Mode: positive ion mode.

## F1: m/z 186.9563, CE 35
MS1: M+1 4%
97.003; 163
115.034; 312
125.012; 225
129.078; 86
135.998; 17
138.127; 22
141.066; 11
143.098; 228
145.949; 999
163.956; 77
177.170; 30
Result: Reads as inorganic or metal-containing ion. A better scan would help confirm this. Eluted at 31.5 min.

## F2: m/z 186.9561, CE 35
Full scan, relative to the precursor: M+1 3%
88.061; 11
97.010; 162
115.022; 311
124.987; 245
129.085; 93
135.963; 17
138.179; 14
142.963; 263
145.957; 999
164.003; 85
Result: Reads as inorganic or metal-containing ion. A better scan would help confirm this. Eluted at 31.6 min.

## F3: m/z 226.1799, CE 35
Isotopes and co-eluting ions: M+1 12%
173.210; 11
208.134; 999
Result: Composition C13H24NO2+; not identified further. Another ion of the same compound would help confirm this. Some main peaks are unassigned, so the spectrum may be mixed. Eluted at 31.6 min.

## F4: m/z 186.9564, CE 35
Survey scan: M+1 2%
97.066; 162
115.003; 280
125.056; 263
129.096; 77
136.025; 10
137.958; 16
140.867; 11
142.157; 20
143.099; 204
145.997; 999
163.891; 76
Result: Reads as inorganic or metal-containing ion. A better scan would help confirm this. Eluted at 31.7 min.

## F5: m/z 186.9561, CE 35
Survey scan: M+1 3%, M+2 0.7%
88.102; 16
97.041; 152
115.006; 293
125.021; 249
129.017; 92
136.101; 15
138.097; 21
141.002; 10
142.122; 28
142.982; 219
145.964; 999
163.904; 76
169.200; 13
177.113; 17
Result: Reads as inorganic or metal-containing ion. A better scan would help confirm this. Eluted at 31.7 min.

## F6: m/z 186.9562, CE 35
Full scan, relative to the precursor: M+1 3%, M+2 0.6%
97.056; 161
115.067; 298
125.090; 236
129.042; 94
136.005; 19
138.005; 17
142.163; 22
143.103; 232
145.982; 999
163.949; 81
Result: Reads as inorganic or metal-containing ion. A better scan would help confirm this. Eluted at 31.7 min.

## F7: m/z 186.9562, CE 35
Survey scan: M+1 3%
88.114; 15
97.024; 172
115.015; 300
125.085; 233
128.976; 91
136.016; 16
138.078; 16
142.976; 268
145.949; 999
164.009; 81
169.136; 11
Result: Reads as inorganic or metal-containing ion. A better scan would help confirm this. Eluted at 31.8 min.

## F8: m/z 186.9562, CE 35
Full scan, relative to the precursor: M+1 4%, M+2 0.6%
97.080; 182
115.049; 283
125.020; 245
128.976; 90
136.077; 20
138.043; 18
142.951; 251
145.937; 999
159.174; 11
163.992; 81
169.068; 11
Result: Reads as inorganic or metal-containing ion. A better scan would help confirm this. Eluted at 31.8 min.

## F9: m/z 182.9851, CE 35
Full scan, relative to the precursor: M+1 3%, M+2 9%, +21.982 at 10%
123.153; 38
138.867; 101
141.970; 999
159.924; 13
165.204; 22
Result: Reads as inorganic or metal-containing ion. Eluted at 31.8 min.

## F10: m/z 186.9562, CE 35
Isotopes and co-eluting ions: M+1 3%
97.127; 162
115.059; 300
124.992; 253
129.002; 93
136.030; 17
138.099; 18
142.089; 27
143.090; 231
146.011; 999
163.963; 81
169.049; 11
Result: Reads as inorganic or metal-containing ion. A better scan would help confirm this. Eluted at 31.9 min.

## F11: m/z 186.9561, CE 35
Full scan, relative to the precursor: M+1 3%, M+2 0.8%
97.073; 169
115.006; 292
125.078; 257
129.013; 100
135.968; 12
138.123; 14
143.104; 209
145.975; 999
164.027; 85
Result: Reads as inorganic or metal-containing ion. A better scan would help confirm this. Eluted at 31.9 min.

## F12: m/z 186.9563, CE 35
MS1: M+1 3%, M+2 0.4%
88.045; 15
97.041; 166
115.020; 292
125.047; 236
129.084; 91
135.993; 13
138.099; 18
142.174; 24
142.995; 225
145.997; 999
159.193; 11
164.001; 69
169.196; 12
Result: Reads as inorganic or metal-containing ion. A better scan would help confirm this. Eluted at 32.0 min.

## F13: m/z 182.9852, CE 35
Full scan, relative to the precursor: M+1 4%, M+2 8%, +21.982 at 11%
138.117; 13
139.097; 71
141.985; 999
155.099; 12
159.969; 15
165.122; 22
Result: Reads as inorganic or metal-containing ion. Eluted at 32.0 min.

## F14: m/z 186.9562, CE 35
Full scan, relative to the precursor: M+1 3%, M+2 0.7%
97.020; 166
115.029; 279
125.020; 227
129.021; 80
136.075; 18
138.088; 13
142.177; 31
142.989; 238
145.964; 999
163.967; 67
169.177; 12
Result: Reads as inorganic or metal-containing ion. A better scan would help confirm this. Eluted at 32.0 min.

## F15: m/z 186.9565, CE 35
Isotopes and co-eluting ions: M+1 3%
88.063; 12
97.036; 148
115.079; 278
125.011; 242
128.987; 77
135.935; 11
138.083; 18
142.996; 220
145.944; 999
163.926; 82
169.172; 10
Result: Reads as inorganic or metal-containing ion. A better scan would help confirm this. Eluted at 32.0 min.

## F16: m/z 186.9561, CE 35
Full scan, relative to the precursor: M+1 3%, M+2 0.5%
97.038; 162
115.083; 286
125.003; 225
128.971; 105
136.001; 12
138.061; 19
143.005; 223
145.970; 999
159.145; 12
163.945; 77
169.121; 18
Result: Reads as inorganic or metal-containing ion. A better scan would help confirm this. Eluted at 32.1 min.

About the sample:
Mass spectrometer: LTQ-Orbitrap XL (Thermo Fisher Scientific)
Sample: a blank or control run
Project: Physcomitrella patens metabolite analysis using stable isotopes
